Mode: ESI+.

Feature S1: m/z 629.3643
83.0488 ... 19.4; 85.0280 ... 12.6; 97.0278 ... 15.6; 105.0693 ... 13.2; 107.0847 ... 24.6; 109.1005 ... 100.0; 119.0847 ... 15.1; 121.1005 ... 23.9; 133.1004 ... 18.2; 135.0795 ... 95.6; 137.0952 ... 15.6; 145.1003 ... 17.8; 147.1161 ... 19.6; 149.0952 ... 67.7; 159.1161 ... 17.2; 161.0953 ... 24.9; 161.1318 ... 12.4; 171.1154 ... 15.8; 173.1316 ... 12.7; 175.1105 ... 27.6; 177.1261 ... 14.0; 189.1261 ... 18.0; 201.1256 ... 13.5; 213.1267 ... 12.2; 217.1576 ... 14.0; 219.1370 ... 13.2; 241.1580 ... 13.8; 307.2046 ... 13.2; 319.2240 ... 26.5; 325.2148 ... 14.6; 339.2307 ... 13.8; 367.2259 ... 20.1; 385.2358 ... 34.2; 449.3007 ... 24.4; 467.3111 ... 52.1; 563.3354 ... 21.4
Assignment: Fragments: 467.3111 C30H43O4+, 385.2358 C24H33O4+, 175.1105 C12H15O+, 149.0952 C10H13O+, 135.0795 C9H11O+, 109.1005 C8H13+. Tentative composition C36H53O9+. (p = 0.78). RT 231 s.

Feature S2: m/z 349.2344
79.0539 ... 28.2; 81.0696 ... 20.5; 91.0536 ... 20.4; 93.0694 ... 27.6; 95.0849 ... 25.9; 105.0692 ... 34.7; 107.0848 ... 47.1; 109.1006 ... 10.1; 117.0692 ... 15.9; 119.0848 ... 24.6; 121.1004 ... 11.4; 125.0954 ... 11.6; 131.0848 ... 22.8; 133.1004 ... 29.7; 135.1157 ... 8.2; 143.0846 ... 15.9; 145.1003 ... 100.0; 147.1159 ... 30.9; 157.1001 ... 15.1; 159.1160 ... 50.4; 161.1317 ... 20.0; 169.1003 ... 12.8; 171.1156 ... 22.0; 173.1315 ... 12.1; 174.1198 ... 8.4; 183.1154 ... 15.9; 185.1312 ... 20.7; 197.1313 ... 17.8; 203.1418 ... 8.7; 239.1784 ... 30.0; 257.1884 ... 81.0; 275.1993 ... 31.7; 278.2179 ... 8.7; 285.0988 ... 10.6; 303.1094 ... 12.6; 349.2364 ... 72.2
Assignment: Main product ions: 257.1884 C18H25O+, 159.1160 C12H15+, 145.1003 C11H13+, 107.0848 C8H11+. Tentatively the lipid MG 18:4;O (C21H34O5, [M+H-H2O]+). (p = 0.55). RT 225 s.

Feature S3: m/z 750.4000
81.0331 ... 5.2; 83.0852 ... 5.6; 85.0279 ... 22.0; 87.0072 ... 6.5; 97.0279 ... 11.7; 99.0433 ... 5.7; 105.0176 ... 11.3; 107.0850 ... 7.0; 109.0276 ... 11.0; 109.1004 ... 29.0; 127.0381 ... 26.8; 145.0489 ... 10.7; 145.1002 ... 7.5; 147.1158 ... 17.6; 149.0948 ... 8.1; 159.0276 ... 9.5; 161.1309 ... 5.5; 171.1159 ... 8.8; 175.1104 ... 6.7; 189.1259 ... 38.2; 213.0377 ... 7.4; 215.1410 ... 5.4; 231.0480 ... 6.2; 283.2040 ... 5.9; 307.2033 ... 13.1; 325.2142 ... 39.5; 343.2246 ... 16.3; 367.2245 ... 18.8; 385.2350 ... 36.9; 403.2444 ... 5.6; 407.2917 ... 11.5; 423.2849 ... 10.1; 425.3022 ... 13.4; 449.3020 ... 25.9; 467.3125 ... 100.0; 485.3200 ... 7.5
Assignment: Fragment formulas: 467.3125 C30H43O4+, 325.2142 C22H29O2+. C39H60NO13+; most likely C39H56O13 as [M+NH4]+. No structure assigned. (p = 0.81). RT 255 s.
Ranked candidates for C39H56O13 [M+NH4]+: CC(C)=CC1CC(C)(O)C2C(CC3(C)C4CC=C5C(CC(OC6OC(COC(=O)CC(=O)O)C(O)C(O)C6O)C(=O)C5(C)C)C4(C)C(=O)CC23C)O1 (in silico), p=0.17 | other, p=0.83

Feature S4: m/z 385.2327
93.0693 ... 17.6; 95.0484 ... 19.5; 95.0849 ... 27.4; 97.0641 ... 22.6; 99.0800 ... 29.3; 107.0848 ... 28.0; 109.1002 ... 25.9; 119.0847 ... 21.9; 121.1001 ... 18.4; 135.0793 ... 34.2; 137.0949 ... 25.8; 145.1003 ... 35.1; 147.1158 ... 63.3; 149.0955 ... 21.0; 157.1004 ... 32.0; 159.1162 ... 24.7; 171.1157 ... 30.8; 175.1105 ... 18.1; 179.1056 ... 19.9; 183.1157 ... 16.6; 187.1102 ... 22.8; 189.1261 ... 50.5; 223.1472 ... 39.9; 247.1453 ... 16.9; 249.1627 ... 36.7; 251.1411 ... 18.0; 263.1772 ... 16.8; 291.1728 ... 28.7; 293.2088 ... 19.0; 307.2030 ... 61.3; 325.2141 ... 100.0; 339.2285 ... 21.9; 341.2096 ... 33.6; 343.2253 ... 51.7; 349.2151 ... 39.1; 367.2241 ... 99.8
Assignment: Precursor loses CH2O2 to 339.2285. By mass alone: 171.1157 C13H15+, 157.1004 C12H13+, 147.1158 C11H15+, 145.1003 C11H13+, 99.0800 C6H11O+. RT 220 s.

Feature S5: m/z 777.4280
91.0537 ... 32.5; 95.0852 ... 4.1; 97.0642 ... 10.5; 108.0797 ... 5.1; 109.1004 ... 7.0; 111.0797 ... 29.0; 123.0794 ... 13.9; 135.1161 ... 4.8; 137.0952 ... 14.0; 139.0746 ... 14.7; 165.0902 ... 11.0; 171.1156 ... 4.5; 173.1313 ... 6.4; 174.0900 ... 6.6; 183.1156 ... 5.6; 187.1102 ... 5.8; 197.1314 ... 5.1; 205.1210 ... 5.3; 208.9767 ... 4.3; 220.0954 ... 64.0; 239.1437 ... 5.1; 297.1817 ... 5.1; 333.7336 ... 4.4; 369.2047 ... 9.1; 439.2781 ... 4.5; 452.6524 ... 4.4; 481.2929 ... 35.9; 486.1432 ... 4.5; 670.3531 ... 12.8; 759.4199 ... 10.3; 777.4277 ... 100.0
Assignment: By mass alone: 137.0952 C9H13O+, 123.0794 C8H11O+, 111.0797 C7H11O+, 97.0642 C6H9O+, 91.0537 C7H7+. RT 234 s.

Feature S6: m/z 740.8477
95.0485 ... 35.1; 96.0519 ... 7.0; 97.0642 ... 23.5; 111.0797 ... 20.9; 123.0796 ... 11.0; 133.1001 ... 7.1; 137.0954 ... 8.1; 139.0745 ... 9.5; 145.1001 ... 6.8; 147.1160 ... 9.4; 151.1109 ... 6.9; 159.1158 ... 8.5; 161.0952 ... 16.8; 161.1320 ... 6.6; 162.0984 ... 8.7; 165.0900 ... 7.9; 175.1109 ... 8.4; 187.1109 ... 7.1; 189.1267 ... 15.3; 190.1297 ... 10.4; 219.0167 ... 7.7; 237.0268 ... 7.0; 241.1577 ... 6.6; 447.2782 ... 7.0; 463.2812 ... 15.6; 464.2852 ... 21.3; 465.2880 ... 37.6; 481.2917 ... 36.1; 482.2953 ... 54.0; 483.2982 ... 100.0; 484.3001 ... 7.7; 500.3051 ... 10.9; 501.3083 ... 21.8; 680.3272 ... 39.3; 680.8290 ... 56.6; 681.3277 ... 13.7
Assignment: Precursor loses C2H4O2 to 680.8290. By mass alone: 147.1160 C11H15+, 123.0796 C8H11O+, 111.0797 C7H11O+, 97.0642 C6H9O+, 95.0485 C6H7O+. RT 220 s.

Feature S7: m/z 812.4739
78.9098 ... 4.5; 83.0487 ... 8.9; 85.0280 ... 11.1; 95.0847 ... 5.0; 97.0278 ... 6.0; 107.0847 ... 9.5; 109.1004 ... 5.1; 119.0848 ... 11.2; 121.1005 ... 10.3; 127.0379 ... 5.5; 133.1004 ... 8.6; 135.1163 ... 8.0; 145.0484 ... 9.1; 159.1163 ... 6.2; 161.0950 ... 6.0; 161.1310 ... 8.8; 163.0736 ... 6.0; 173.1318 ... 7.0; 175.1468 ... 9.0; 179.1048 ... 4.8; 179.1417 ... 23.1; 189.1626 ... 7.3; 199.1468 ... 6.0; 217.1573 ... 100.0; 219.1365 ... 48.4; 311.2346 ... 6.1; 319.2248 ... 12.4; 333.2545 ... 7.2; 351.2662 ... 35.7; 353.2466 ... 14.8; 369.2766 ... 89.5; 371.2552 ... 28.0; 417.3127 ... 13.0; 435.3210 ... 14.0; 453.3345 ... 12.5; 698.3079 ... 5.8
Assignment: Assigned ions: 369.2766 C25H37O2+, 351.2662 C25H35O+, 219.1365 C14H19O2+, 217.1573 C15H21O+. C42H70NO14+; most likely C42H66O14 as [M+NH4]+. No structure assigned. (p = 0.77). RT 235 s.

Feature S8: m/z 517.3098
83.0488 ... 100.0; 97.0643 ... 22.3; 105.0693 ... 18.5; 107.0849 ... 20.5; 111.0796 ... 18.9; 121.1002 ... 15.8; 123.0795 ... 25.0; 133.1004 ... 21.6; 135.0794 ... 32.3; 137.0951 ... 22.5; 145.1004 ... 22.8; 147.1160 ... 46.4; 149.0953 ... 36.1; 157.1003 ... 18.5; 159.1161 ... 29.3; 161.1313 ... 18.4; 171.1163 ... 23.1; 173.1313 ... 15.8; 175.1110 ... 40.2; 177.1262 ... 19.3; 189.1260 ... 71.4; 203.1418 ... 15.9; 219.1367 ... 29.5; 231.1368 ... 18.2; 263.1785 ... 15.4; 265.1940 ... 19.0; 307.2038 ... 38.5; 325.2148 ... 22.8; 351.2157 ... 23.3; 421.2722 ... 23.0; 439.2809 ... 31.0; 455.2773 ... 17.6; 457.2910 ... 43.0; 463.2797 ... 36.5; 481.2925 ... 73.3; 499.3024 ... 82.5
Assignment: Assigned ions: 499.3024 C30H43O6+, 481.2925 C30H41O5+, 457.2910 C28H41O5+, 189.1260 C13H17O+, 147.1160 C11H15+, 83.0488 C5H7O+. [M+H]+ of C30H44O7; a weak lead is Cucurbitacin D, CC(C)(O)C=CC(=O)C(C)(O)C1C(O)CC2(C)C3CC=C4C(CC(O)C(=O)C4(C)C)C3(C)C(=O)CC12C or something close to it. Likely class: Steroids and steroid derivatives. (p = 0.50). RT 222 s.
Ranked candidates for C30H44O7 [M+H]+: Cucurbitacin D, CC(C)(O)C=CC(=O)C(C)(O)C1C(O)CC2(C)C3CC=C4C(CC(O)C(=O)C4(C)C)C3(C)C(=O)CC12C, p=0.22 | other, p=0.78

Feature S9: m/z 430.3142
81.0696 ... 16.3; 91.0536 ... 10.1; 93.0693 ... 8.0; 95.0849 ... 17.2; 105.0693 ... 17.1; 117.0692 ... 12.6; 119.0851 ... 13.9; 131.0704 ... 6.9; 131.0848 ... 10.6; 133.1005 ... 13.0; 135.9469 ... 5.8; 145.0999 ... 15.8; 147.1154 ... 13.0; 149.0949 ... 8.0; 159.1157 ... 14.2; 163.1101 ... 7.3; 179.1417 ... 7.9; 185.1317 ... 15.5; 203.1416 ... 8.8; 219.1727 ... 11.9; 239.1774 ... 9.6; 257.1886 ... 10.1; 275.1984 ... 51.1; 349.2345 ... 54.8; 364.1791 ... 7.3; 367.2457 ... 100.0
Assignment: Formula candidates: C23H44NO6+, score 0.52. If C23H44NO6+: fragment formulas: 367.2457 C21H35O5+, 349.2345 C21H33O4+, 105.0693 C8H9+, 95.0849 C7H11+. RT 240 s.

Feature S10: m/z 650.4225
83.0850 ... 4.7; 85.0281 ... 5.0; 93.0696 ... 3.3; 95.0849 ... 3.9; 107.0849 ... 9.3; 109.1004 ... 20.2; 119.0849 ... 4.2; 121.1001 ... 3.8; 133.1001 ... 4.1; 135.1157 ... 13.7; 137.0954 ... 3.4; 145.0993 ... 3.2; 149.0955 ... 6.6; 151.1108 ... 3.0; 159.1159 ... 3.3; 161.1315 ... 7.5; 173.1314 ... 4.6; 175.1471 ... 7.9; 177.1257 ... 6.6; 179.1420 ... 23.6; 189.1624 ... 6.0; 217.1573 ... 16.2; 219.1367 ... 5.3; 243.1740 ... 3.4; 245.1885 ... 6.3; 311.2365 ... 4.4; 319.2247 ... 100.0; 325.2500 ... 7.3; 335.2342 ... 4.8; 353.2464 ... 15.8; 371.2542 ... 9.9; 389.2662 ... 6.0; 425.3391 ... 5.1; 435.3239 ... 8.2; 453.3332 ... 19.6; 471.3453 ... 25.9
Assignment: Fragment formulas: 471.3453 C30H47O4+, 319.2247 C20H31O3+. C36H60NO9+; most likely C36H56O9 as [M+NH4]+. No structure assigned. (p = 0.81). RT 243 s.
Ranked candidates for C36H56O9 [M+NH4]+: CC(C)=CC1CC(C)(O)C2C(CC3(C)C4CC=C5C(CCC(OC6OC(CO)C(O)C(O)C6O)C5(C)C)C4(C)C(=O)CC23C)O1 (in silico), p=0.14 | other, p=0.86

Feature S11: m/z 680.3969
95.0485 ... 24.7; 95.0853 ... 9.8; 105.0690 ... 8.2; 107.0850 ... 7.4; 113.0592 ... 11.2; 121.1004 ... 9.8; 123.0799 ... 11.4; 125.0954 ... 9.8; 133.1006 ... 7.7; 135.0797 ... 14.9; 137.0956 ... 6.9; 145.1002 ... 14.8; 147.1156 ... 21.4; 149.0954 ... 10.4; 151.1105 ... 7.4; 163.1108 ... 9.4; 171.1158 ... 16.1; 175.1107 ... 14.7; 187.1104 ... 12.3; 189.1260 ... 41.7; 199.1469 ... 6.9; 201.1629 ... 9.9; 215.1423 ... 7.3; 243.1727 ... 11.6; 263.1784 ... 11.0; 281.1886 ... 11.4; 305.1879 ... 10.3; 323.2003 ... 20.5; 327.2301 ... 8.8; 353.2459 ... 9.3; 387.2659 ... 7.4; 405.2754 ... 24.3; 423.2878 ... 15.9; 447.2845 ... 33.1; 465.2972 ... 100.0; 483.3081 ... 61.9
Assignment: C36H58NO11+; most likely C36H54O11 as [M+NH4]+. No structure assigned. (p = 0.90). RT 243 s.

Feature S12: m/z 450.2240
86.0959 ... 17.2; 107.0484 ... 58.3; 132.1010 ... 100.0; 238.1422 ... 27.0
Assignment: Formula candidates: C27H32NO5+, score 0.62; C19H36N3O7S+, score 0.09. If right, neutral C27H31NO5, [M+H]+. If C27H32NO5+: peaks explained: 132.1010 C6H14NO2+, 107.0484 C7H7O+. RT 237 s.

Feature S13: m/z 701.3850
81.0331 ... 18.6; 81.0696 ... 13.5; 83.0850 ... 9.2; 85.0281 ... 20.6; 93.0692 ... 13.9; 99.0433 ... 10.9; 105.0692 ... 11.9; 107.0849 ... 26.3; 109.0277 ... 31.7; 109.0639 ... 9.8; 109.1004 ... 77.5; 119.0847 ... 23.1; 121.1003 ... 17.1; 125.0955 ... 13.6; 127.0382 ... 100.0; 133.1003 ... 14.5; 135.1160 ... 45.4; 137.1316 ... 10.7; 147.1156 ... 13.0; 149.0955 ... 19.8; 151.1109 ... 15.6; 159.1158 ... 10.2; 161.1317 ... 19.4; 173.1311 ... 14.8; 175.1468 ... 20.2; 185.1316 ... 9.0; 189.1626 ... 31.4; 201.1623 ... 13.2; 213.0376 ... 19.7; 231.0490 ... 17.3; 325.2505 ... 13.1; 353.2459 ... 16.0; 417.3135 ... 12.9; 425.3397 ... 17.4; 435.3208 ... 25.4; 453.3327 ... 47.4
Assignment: Tentative composition C39H57O11+. (p = 0.87). RT 252 s.

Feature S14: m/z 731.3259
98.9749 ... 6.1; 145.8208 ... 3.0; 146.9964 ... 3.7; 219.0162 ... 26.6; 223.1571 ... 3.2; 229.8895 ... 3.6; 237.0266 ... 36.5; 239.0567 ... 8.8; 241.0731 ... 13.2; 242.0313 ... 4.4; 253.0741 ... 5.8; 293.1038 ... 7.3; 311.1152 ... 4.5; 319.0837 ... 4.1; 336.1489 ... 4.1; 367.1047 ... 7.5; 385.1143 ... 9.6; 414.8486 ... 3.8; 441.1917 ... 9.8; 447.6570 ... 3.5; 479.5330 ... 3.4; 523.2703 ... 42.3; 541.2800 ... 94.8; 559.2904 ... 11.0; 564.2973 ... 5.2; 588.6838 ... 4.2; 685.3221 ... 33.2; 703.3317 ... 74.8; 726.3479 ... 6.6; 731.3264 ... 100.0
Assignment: Precursor loses CO to 703.3317, CH2O2 to 685.3221. RT 248 s.

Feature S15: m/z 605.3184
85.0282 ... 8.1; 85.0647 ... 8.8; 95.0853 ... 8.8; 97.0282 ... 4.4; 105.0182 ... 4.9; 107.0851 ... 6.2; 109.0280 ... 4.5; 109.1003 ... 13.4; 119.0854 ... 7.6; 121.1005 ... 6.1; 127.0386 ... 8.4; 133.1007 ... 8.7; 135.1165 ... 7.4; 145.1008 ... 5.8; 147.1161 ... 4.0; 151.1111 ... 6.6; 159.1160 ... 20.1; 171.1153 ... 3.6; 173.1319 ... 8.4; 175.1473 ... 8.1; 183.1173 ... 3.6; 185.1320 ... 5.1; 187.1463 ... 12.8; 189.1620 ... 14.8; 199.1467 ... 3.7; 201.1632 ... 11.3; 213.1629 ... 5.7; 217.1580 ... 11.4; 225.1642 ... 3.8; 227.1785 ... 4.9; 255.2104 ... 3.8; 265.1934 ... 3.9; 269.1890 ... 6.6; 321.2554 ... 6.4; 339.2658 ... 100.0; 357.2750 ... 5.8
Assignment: Formula candidates: C35H45N2O7+, score 0.17. By mass alone: 159.1160 C12H15+, 133.1007 C10H13+, 109.1003 C8H13+, 95.0853 C7H11+, 85.0647 C5H9O+. RT 251 s.

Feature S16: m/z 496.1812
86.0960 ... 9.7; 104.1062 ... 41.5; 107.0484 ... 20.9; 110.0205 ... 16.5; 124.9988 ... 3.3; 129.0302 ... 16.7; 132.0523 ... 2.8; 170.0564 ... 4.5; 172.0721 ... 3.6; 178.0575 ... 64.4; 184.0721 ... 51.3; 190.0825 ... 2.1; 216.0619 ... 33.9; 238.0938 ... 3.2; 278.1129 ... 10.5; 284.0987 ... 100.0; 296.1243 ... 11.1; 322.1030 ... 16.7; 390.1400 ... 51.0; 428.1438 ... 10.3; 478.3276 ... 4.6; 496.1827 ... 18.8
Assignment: By mass alone: 107.0484 C7H7O+, 104.1062 C5H14NO+, 86.0960 C5H12N+. RT 239 s.

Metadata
Source: Cucumis melo
Instrument: Q Exactive
This injection: material: seed radicle; treatment: TasA
Dataset: Bacterized roots 3 (missing samples)
